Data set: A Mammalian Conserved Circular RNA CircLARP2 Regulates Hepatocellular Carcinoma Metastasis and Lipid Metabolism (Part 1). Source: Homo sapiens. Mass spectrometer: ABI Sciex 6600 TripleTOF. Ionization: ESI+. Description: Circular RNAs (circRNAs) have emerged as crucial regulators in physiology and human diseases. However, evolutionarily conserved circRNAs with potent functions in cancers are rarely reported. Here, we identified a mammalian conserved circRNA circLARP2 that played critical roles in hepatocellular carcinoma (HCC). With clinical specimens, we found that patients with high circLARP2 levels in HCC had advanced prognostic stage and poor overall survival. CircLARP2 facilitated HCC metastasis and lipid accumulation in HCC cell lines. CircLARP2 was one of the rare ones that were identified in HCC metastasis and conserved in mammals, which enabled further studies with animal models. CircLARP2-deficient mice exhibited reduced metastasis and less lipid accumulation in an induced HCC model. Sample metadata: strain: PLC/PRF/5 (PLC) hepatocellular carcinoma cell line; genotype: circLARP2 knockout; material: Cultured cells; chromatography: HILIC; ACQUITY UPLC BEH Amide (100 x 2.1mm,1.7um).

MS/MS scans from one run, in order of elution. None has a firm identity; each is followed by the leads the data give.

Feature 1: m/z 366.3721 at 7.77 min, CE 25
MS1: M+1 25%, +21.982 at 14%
366.372 [999] "precursor", 349.346 [262], 331.336 [186] "C24H43+ (H2O + NH3 lost)", 97.101 [170] "C7H13+", 83.086 [155] "C6H11+", 111.117 [122] "C8H15+", 95.086 [116] "C7H11+", 109.101 [101] "C8H13+", 81.070 [100] "C6H9+", 135.117 [88] "C10H15+", 149.132 [85] "C11H17+", 114.091 [69] "C6H12NO+", 121.101 [67] "C9H13+", 123.117 [65] "C9H15+", 128.107 [60] "C7H14NO+", 85.102 [53] "C6H13+", 163.147 [51] "C12H19+", 125.133 [49] "C9H17+", 111.080 [44] "C7H11O+", 142.122 [44] "C8H16NO+", 125.096 [42] "C8H13O+", 100.076 [42] "C5H10NO+", 177.163 [41] "C13H21+", 156.137 [39] "C9H18NO+", 139.111 [35] "C9H15O+", 212.201 [34] "C13H26NO+", 219.210 [30], 198.185 [29] "C12H24NO+"
-> Ion formula C24H48NO+; adduct and structure open. Estimated probability 1.00.

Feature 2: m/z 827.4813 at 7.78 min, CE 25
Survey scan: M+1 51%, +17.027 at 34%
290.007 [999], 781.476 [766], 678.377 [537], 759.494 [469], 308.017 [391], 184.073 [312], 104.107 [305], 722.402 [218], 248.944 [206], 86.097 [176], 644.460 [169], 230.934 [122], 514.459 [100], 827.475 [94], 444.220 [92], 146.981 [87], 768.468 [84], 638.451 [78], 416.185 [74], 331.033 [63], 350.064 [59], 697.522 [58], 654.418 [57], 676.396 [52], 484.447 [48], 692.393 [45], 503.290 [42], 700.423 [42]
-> Mass differences fit CH2O2 to 781.476. Fragments with one fitting formula: 104.107 C5H14NO+, 86.097 C5H12N+.

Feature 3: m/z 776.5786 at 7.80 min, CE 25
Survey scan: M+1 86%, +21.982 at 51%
184.073 [999] "C5H15NO4P+", 593.453 [70] "C32H66O7P+", 146.981 [55], 86.097 [52] "C5H12N+", 776.571 [47], 717.446 [41]
-> Likely the lipid PC 34:1;O (C42H82NO9P, [M+H]+). Estimated probability 0.73.

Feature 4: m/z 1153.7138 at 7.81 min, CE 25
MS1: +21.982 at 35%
264.268 [999] "C18H34N+", 520.507 [532], 682.559 [150], 502.497 [134] "C34H64NO+", 274.091 [112], 282.278 [111], 638.453 [109], 514.459 [101], 104.107 [90] "C5H14NO+", 697.522 [84] "C35H73N2O11+", 844.610 [76], 252.268 [69] "C17H34N+", 86.097 [67] "C5H12N+", 292.102 [49], 639.453 [47], 698.527 [46], 515.460 [30], 490.496 [27], 256.262 [26]
-> Tentatively GM3 d18:1/16:0, CCCCCCCCCCCCCC=CC(O)C(COC1OC(CO)C(OC2OC(CO)C(O)C(OC3(C(=O)O)CC(O)C(NC(C)=O)C(C(O)C(O)CO)O3)C2O)C(O)C1O)NC(=O)CCCCCCCCCCCCCCC or a related isomer (C57H104N2O21, [M+H]+). Likely class: Sphingolipids. Estimated probability 0.56.
Structure candidates for C57H104N2O21 [M+H]+, most likely first: GM3 d18:1/16:0, CCCCCCCCCCCCCC=CC(O)C(COC1OC(CO)C(OC2OC(CO)C(O)C(OC3(C(=O)O)CC(O)C(NC(C)=O)C(C(O)C(O)CO)O3)C2O)C(O)C1O)NC(=O)CCCCCCCCCCCCCCC 56% | other 44%

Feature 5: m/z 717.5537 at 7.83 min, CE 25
184.073 [999] "C5H15NO4P+", 185.076 [82], 86.097 [45] "C5H12N+", 162.955 [29], 658.394 [23]
-> Ion formula probably C39H78N2O7P+. The spectrum may be mixed.

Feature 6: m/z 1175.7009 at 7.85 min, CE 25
884.605 [999] "C46H87NNaO13+", 1175.694 [156] "precursor", 104.107 [124] "C5H14NO+", 638.444 [94], 697.528 [89], 514.461 [88], 86.097 [83] "C5H12N+", 146.981 [57], 639.450 [32], 722.551 [31], 184.073 [30], 698.524 [29], 515.463 [24]
-> Tentatively CCCCCCCCCCC=CC(O)C(COC1OC(CO)C(OC2OC(CO)C(O)C(OC3(C(=O)O)CC(O)C(NC(C)=O)C(C(O)C(O)CO)O3)C2O)C(O)C1O)NC(=O)CCCCCCCCCCCCCCCCCC or a related isomer (C57H104N2O21, [M+Na]+). This scan alone may not settle the call. Estimated probability 0.51.
Structure candidates for C57H104N2O21 [M+Na]+, most likely first: GM3 d18:1/16:0, CCCCCCCCCCCCCC=CC(O)C(COC1OC(CO)C(OC2OC(CO)C(O)C(OC3(C(=O)O)CC(O)C(NC(C)=O)C(C(O)C(O)CO)O3)C2O)C(O)C1O)NC(=O)CCCCCCCCCCCCCCC 30% | CCCCCCCCCCCC=CC(O)C(COC1OC(CO)C(OC2OC(CO)C(O)C(OC3(C(=O)O)CC(O)C(NC(C)=O)C(C(O)C(O)CO)O3)C2O)C(O)C1O)NC(=O)CCCCCCCCCCCCCCCCC 5% | GM3 d20:1/14:0, CCCCCCCCCCCCCCCC=CC(O)C(COC1OC(CO)C(OC2OC(CO)C(O)C(OC3(C(=O)O)CC(O)C(NC(C)=O)C(C(O)C(O)CO)O3)C2O)C(O)C1O)NC(=O)CCCCCCCCCCCCC 5% | CCCCCCCCCCC=CC(O)C(COC1OC(CO)C(OC2OC(CO)C(O)C(OC3(C(=O)O)CC(O)C(NC(C)=O)C(C(O)C(O)CO)O3)C2O)C(O)C1O)NC(=O)CCCCCCCCCCCCCCCCCC 3% | CCCCCCCCCCCCC=CC(O)C(COC1OC(CO)C(OC2OC(CO)C(O)C(OC3(C(=O)O)CC(O)C(NC(C)=O)C(C(O)C(O)CO)O3)C2O)C(O)C1O)NC(=O)CCCCCCCCCCCCCCCC 3% | other 54%

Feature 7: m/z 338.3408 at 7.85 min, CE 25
338.341 [999] "precursor", 321.314 [284], 303.304 [251], 97.101 [217] "C7H13+", 83.086 [194] "C6H11+", 95.086 [154] "C7H11+", 135.117 [132] "C10H15+", 109.101 [131] "C8H13+", 81.070 [124] "C6H9+", 111.117 [123] "C8H15+", 121.101 [107] "C9H13+", 149.132 [93] "C11H17+", 114.091 [81] "C6H12NO+", 123.117 [76] "C9H15+", 163.148 [66] "C12H19+", 100.076 [61] "C5H10NO+", 111.081 [59] "C7H11O+", 128.107 [59] "C7H14NO+", 85.101 [56] "C6H13+", 125.132 [50] "C9H17+", 139.111 [48] "C9H15O+", 97.065 [47] "C6H9O+", 142.123 [46] "C8H16NO+", 177.163 [43] "C13H21+", 125.096 [41] "C8H13O+", 137.132 [40] "C10H17+", 107.086 [38] "C8H11+", 191.179 [35]
-> Ion formula C22H44NO+; adduct and structure open. Estimated probability 1.00.

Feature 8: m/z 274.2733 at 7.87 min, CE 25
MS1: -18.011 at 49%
274.273 [999] "precursor", 256.263 [11] "C16H34NO+ (H2O lost)", 106.086 [7] "C4H12NO2+"
-> Ion formula C16H36NO2+; adduct and structure open. This scan alone may not settle the call. Estimated probability 0.98.
Structure candidates, most likely first: Palmitic acid, CCCCCCCCCCCCCCCC(=O)O as [M+NH4]+ 30% | Lauryldiethanolamine, CCCCCCCCCCCCN(CCO)CCO as [M+H]+ 13% | other 57%

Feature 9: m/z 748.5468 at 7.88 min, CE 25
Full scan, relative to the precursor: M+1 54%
184.073 [999] "C5H15NO4P+", 748.549 [92] "precursor", 86.097 [50] "C5H12N+", 450.297 [41] "C22H45NO6P+", 312.261 [39], 340.291 [39], 311.258 [36], 339.290 [36], 146.982 [27], 104.107 [21]
-> A weak lead: PS O-34:1, C40H78NO9P, [M+H]+. Estimated probability 0.60.

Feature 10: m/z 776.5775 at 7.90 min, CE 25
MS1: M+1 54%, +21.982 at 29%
184.073 [999] "C5H15NO4P+", 593.453 [63] "C32H66O7P+", 86.097 [42] "C5H12N+", 146.982 [39], 717.446 [28]
-> Likely the lipid PC 34:1;O (C42H82NO9P, [M+H]+). Estimated probability 0.73.

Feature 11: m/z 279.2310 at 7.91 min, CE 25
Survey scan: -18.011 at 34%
279.231 [999] "precursor", 149.023 [701], 261.220 [199], 95.086 [167] "C7H11+", 121.101 [158] "C9H13+", 81.070 [152] "C6H9+", 243.210 [140] "C18H27+ (2 H2O lost)", 109.101 [126] "C8H13+", 80.948 [94], 135.080 [88] "C9H11O+", 107.086 [86] "C8H11+", 93.070 [83] "C7H9+", 149.096 [81] "C10H13O+", 123.117 [77] "C9H15+", 141.127 [73] "C9H17O+", 135.117 [71] "C10H15+", 155.143 [66] "C10H19O+", 133.101 [61] "C10H13+", 119.086 [55] "C9H11+", 83.086 [53] "C6H11+", 137.132 [51] "C10H17+", 97.065 [49] "C6H9O+", 161.132 [49] "C12H17+", 153.091 [46] "C9H13O2+", 131.085 [44] "C10H11+", 123.080 [43] "C8H11O+", 79.055 [43] "C6H7+", 147.117 [42] "C11H15+"
-> Ion formula C18H31O2+; adduct and structure open. Estimated probability 1.00.

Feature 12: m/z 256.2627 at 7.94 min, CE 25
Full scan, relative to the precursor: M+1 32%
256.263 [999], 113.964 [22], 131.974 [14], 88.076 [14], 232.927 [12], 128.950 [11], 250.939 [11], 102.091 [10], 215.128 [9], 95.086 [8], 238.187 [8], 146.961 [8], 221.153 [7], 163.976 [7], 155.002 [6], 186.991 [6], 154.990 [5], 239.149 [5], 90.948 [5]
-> Ion formula C16H34NO+; adduct and structure open. This scan alone may not settle the call.

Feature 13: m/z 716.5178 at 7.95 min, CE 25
184.073 [999] "C5H15NO4P+", 162.955 [580], 657.388 [446], 86.097 [204] "C5H12N+", 495.440 [56] "C31H59O4+", 533.392 [26], 450.298 [23]
-> Ion formula probably C39H75NO8P+. The spectrum may be mixed.

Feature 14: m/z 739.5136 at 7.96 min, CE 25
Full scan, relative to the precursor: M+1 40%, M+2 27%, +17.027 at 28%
680.440 [999] "C36H68KNO6P+ (C3H9N lost)", 162.955 [744] "C2H5KO4P+", 739.514 [542] "precursor", 86.097 [330] "C5H12N+", 556.450 [250], 184.073 [119], 104.107 [52] "C5H14NO+", 146.982 [51], 362.155 [48], 438.059 [41], 206.055 [38], 615.504 [23], 304.261 [21]
-> Likely the lipid SM 34:2;O2 (C39H77N2O6P, [M+K]+). Another ion of the same compound would help confirm this. Estimated probability 0.80.

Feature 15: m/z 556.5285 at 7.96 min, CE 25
556.529 [999] "precursor", 272.258 [168] "C16H34NO2+", 311.294 [155] "C20H39O2+", 300.289 [73] "C18H38NO2+", 283.263 [63] "C18H35O2+", 494.490 [27], 89.060 [17], 133.086 [16], 538.515 [14], 531.129 [6], 256.262 [6], 98.073 [5]
-> Ion formula probably C34H70NO4+. This scan alone may not settle the call. Estimated probability 0.72.
